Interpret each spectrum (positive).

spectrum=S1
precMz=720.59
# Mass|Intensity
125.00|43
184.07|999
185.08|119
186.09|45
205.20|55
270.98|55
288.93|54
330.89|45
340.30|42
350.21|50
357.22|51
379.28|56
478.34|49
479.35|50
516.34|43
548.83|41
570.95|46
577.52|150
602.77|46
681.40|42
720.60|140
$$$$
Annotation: Likely the lipid PC O-32:0 (C40H82NO7P, [M+H]+). Estimated probability 0.74. Retention 464 s.

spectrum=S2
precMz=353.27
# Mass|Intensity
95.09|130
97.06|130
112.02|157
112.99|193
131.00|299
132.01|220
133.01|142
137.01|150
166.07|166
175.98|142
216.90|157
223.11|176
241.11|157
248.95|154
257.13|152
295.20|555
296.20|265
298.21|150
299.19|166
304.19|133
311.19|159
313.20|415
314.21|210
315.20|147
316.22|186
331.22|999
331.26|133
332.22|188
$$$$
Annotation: Best ion formula, uncertain: C19H38NaO4+. Another ion of the same compound would help confirm this. Retention 458 s.

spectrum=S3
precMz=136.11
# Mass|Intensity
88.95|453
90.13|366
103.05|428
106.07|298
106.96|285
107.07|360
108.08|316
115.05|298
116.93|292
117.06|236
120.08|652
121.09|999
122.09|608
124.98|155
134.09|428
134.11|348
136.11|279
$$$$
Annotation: Best ion formula, uncertain: C9H14N+. Retention 463 s.

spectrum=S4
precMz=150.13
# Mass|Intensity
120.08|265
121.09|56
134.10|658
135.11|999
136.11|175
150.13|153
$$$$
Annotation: Ion formula C10H16N+; adduct and structure open. This scan alone may not settle the call. Retention 464 s.

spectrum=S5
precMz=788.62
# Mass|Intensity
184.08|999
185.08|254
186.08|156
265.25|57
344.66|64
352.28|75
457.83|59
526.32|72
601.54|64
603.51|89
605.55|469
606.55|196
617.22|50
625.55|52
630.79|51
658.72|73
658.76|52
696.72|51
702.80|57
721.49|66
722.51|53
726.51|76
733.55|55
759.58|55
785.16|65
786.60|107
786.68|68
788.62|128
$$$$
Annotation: Ion C44H87NO8P+, likely [M+H]+ of C44H86NO8P; structure open. Likely class: Glycerophospholipids. Estimated probability 0.74. Retention 446 s.

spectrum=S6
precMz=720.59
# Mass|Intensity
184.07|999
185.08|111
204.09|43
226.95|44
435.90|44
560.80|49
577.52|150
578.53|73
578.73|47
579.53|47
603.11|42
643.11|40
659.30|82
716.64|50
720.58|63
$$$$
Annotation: Likely the lipid PC O-32:0 (C40H82NO7P, [M+H]+). Estimated probability 0.74. Retention 486 s.

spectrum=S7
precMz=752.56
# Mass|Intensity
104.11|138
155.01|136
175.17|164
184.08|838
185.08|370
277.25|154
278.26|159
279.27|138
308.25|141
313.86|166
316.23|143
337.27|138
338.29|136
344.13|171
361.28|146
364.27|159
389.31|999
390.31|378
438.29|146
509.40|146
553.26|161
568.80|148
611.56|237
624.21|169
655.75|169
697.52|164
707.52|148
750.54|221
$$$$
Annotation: Best ion formula, uncertain: C43H79NO7P+. Retention 486 s.

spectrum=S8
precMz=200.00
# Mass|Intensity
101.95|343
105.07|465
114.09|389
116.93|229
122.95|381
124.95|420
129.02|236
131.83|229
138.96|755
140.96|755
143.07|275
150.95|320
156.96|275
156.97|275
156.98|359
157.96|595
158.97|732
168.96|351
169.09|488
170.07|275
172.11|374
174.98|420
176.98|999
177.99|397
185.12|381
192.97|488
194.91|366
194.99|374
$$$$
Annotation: Reads as inorganic or metal-containing ion. Estimated probability 0.65. Retention 447 s.

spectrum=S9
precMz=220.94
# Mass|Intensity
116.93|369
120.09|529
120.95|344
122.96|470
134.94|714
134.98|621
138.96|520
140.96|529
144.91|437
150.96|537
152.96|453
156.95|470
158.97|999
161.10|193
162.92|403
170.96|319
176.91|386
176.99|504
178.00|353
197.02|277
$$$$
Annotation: Reads as inorganic or metal-containing ion. Estimated probability 0.65. Retention 446 s.

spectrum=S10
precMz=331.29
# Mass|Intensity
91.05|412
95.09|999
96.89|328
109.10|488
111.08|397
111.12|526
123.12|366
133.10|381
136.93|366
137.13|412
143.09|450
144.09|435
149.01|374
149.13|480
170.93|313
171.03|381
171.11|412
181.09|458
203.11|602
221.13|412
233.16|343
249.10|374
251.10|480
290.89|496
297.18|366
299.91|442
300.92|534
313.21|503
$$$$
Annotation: Best ion formula, uncertain: C19H39O4+. This scan alone may not settle the call. Retention 461 s.

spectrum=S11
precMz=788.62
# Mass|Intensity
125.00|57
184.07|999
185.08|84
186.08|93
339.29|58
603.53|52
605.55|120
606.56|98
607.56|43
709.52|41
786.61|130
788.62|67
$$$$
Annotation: Ion C44H87NO8P+, likely [M+H]+ of C44H86NO8P; structure open. Likely class: Glycerophospholipids. Estimated probability 0.83. Retention 478 s.

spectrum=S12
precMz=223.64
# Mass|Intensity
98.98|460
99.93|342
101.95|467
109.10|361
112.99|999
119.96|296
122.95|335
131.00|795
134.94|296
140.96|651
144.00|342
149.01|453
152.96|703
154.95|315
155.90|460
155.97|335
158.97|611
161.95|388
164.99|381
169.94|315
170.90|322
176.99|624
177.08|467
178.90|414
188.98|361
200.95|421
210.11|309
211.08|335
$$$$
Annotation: Reads as inorganic or metal-containing ion. Estimated probability 0.65. Retention 455 s.

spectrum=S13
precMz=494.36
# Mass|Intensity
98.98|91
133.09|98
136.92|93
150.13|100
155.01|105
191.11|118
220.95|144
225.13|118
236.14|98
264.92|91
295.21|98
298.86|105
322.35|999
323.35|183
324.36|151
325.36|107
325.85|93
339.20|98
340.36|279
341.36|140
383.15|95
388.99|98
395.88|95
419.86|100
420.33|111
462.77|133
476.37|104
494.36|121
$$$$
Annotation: Tentatively the lipid LPE O-20:1 (C25H52NO6P, [M+H]+). Retention 456 s.

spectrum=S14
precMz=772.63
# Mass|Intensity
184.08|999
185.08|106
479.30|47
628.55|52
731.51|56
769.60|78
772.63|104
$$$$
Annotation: Likely the lipid PC O-36:2 (C44H86NO7P, [M+H]+). Estimated probability 0.74. Retention 478 s.

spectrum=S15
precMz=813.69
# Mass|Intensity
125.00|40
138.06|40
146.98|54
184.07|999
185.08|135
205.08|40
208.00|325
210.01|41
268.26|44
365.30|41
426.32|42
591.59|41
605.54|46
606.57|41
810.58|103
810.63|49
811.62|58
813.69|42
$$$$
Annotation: Best ion formula, uncertain: C47H94N2O6P+. Estimated probability 0.68. Retention 487 s.

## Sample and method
Species: Homo sapiens
Acquired on: maXis
Study design: Longitudinal sputum samples from a single cystic fibrosis patient over about four years, covering four pulmonary exacerbation events. The study asks whether lipids and other metabolites track exacerbation, treatment and stable states in this individual.
Clinical group: cystic fibrosis
Method: maXis qTOF, positive mode
Material: sputum
Extract: ethyl acetate then methanol
Dataset: 4y longitudinal
